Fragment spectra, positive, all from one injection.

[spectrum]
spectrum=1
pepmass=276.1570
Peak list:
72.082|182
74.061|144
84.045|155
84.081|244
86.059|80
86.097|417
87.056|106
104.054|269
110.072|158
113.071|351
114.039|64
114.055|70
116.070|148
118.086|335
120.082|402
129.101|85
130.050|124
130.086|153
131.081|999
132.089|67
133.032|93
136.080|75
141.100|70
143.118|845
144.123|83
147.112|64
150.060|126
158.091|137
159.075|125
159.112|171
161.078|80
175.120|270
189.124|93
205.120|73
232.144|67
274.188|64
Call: Low-mass fragments fit 143.118 C7H15N2O+, 131.081 C5H11N2O2+, 130.050 C5H8NO3+, 118.086 C5H12NO2+, 114.055 C5H8NO2+, 113.071 C5H9N2O+, 87.056 C3H7N2O+, 86.097 C5H12N+, 86.059 C4H8NO+, 84.081 C5H10N+, 72.082 C4H10N+. Observed at 0.4 min.

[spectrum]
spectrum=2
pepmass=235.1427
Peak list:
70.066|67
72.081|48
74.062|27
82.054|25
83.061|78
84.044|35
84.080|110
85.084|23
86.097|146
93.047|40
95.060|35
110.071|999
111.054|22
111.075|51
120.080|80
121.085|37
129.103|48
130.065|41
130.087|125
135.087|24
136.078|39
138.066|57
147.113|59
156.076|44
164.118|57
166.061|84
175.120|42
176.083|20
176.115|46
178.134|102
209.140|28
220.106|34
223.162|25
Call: Low-mass fragments fit 164.118 C9H14N3+, 147.113 C6H15N2O2+, 130.087 C6H12NO2+, 86.097 C5H12N+, 84.080 C5H10N+, 83.061 C4H7N2+, 70.066 C4H8N+. Observed at 2.9 min.

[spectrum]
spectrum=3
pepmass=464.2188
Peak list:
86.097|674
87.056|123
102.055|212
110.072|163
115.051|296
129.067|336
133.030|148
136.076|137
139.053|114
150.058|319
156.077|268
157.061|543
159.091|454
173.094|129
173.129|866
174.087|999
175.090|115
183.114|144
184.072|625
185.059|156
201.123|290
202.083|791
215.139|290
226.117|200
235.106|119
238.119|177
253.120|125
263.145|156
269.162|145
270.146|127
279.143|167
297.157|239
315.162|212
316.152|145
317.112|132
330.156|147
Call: Low-mass fragments fit 174.087 C6H12N3O3+, 173.129 C8H17N2O2+, 159.091 C10H11N2+, 157.061 C6H9N2O3+, 102.055 C4H8NO2+, 87.056 C3H7N2O+, 86.097 C5H12N+. Observed at 2.4 min.

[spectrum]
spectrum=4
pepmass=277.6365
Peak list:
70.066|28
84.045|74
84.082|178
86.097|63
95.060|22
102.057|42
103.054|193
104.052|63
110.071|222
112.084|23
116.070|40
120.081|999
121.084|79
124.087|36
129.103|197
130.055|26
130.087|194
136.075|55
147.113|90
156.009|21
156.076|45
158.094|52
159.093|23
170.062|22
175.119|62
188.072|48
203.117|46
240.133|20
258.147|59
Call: No annotation. Observed at 2.7 min.

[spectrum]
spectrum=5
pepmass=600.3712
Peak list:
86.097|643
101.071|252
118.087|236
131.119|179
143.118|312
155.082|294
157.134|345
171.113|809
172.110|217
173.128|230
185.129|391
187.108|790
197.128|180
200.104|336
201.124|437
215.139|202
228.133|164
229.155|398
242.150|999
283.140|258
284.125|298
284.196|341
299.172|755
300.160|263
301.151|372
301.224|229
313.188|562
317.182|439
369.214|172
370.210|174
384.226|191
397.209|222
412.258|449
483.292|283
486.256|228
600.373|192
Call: Low-mass fragments fit 157.134 C8H17N2O+, 155.082 C7H11N2O2+, 131.119 C6H15N2O+, 118.087 C5H12NO2+, 101.071 C4H9N2O+, 86.097 C5H12N+. Observed at 3.2 min.

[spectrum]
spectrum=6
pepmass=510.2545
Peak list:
70.067|146
84.045|139 (C4H6NO+)
86.097|578 (C5H12N+)
110.070|223
120.080|409
129.102|570
131.083|144
136.076|329
143.117|432
145.061|157 (C5H9N2O3+)
147.113|288 (C6H15N2O2+)
155.081|214 (C7H11N2O2+)
157.061|647 (C6H9N2O3+)
171.113|145 (C8H15N2O2+)
175.072|504 (C6H11N2O4+)
187.107|149 (C8H15N2O3+)
187.145|880
201.124|275 (C9H17N2O3+)
203.067|999 (C7H11N2O5+)
215.140|237 (C10H19N2O3+)
217.083|163
226.120|259 (C13H17NNaO+)
240.135|285
258.146|528
259.105|214
260.088|980
261.091|140
276.156|257 (C11H22N3O5+)
279.135|244
286.141|159
327.166|290 (C14H23N4O5+ (loss of C7H14NNaO3))
345.180|197
355.162|142
373.172|162
390.197|160
447.220|317
Call: Best ion formula, uncertain: C21H37N5NaO8+. This ion alone may not settle the call. Confidence 0.69. Observed at 3.1 min.

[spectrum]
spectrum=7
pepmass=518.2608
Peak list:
70.067|96
86.097|185 (C5H12N+)
104.053|88
129.102|56
130.050|88 (C5H8NO3+)
132.102|133 (C6H14NO2+)
136.075|310
141.102|414 (C7H13N2O+)
142.104|60
143.116|85
147.075|128
159.079|84
169.097|999 (C8H13N2O2+)
170.100|102
171.115|78
187.108|884 (C8H15N2O3+)
188.112|123
198.110|125
201.124|86 (C9H17N2O3+)
215.138|54 (C10H19N2O3+)
242.155|60 (C16H20NO+)
243.139|57 (C16H19O2+)
244.125|75 (C5H18N5O6+)
246.145|67 (C10H20N3O4+)
254.149|173 (C12H20N3O3+)
259.093|59 (C10H15N2O6+)
261.145|112 (C11H21N2O5+)
272.162|81 (C12H22N3O4+)
287.144|55
288.205|109
327.156|88 (C15H23N2O6+ (loss of C10H13N3O))
332.161|245 (C17H22N3O4+ (loss of C8H14N2O3))
333.158|70
350.171|86 (C17H24N3O5+ (loss of C8H12N2O2))
516.318|96
518.260|68 (C25H36N5O7+ precursor)
Call: Likely formula C25H35N5O7 ([M+H]+, ion C25H36N5O7+). Confidence 0.90. Observed at 2.2 min.
Structure candidates for C25H35N5O7 [M+H]+, most likely first: CC(N)C(=O)N1CCCC1C(=O)NC(Cc1ccc(O)cc1)C(=O)N1CCCC1C(=O)NC(C)C(=O)O (in silico): 0.08 | CC(NC(=O)C1CCCN1C(=O)C(C)NC(=O)C1CCCN1C(=O)C(N)Cc1ccc(O)cc1)C(=O)O (in silico): 0.03 | something else: 0.89

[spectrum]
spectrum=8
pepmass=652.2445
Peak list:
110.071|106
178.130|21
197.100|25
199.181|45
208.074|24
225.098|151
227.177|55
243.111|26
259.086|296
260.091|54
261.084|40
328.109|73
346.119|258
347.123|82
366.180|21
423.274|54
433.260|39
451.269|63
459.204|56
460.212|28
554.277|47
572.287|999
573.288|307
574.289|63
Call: Losses from the precursor: SO3 to 572.287. Low-mass fragments fit 110.071 C5H8N3+. Observed at 1.6 min.

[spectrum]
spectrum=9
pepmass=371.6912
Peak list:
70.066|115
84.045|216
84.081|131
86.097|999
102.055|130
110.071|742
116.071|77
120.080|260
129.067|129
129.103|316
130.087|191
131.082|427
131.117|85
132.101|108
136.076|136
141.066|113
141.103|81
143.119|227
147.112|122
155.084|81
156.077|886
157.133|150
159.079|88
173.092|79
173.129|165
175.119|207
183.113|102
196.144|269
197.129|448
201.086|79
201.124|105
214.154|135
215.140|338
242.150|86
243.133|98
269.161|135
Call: Low-mass fragments fit 156.077 C6H10N3O2+, 147.112 C6H15N2O2+, 143.119 C7H15N2O+, 141.103 C7H13N2O+, 141.066 C6H9N2O2+, 131.082 C5H11N2O2+, 130.087 C6H12NO2+, 116.071 C5H10NO2+, 110.071 C5H8N3+, 102.055 C4H8NO2+, 86.097 C5H12N+, 84.081 C5H10N+, 84.045 C4H6NO+, 70.066 C4H8N+. Observed at 3.1 min.

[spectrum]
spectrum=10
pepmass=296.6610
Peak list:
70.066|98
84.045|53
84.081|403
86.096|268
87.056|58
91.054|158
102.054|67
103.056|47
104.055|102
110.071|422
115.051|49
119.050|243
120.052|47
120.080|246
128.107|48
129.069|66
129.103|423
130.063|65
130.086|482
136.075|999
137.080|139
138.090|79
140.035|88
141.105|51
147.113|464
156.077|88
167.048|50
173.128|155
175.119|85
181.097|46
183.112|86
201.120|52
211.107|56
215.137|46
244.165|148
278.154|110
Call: Low-mass fragments fit 91.054 C7H7+, 87.056 C3H7N2O+, 86.096 C5H12N+, 84.081 C5H10N+, 84.045 C4H6NO+, 70.066 C4H8N+. Observed at 2.8 min.

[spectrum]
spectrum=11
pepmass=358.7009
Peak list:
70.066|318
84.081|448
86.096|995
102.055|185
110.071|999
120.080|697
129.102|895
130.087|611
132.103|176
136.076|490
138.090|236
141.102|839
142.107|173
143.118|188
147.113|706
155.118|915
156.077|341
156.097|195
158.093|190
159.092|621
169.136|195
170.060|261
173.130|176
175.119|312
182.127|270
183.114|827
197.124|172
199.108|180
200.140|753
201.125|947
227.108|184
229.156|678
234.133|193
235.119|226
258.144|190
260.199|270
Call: Low-mass fragments fit 147.113 C6H15N2O2+, 141.102 C7H13N2O+, 132.103 C6H14NO2+, 130.087 C6H12NO2+, 110.071 C5H8N3+, 102.055 C4H8NO2+, 86.096 C5H12N+, 84.081 C5H10N+. Observed at 3.0 min.

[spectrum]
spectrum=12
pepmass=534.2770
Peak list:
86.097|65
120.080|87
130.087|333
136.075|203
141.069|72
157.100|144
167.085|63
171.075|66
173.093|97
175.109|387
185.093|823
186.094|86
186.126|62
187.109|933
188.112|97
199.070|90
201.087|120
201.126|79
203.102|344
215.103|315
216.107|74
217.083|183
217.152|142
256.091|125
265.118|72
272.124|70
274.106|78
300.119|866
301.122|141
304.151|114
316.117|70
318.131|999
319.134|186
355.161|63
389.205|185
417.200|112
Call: Low-mass fragments fit 141.069 C11H9+. Observed at 2.1 min.

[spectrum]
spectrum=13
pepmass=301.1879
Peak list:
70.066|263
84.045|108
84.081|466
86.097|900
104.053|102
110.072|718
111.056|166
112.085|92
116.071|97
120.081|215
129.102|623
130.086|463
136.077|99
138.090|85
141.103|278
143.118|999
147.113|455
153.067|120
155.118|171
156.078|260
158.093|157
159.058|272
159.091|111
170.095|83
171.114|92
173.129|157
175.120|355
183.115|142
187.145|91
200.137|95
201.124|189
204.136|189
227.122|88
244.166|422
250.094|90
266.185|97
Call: Low-mass fragments fit 155.118 C8H15N2O+, 147.113 C6H15N2O2+, 141.103 C7H13N2O+, 130.086 C6H12NO2+, 116.071 C5H10NO2+, 111.056 C5H7N2O+, 86.097 C5H12N+, 84.081 C5H10N+, 84.045 C4H6NO+, 70.066 C4H8N+. Tentative formulas, best first: C13H25N4O4+ (score 0.27, explains 96%). Observed at 3.0 min.

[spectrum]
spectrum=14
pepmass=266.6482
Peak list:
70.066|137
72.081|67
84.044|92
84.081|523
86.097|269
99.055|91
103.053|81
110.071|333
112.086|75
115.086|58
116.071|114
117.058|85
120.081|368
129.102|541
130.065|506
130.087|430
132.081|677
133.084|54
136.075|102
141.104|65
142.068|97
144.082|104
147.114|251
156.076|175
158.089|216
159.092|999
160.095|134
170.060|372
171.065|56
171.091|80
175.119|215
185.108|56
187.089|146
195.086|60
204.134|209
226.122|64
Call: No annotation. Observed at 2.8 min.

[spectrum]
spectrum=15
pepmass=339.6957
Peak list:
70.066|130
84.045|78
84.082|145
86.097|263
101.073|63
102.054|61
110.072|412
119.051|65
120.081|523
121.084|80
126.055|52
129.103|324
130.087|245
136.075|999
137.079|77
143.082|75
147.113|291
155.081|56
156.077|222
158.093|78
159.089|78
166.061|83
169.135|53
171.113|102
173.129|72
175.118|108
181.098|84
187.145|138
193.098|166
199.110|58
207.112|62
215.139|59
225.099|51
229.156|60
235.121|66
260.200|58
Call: Low-mass fragments fit 126.055 C6H8NO2+, 102.054 C4H8NO2+, 86.097 C5H12N+, 84.045 C4H6NO+, 70.066 C4H8N+. Observed at 3.1 min.

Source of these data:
Organism or sample type: Mus musculus
Instrument: impact
Preparation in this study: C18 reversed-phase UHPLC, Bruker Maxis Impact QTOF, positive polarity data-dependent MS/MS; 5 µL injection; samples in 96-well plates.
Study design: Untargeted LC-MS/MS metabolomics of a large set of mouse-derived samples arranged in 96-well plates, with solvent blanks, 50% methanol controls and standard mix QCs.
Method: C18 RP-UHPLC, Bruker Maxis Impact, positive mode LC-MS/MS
Tags: GNPS, Metabolomics, mus musculus
Repository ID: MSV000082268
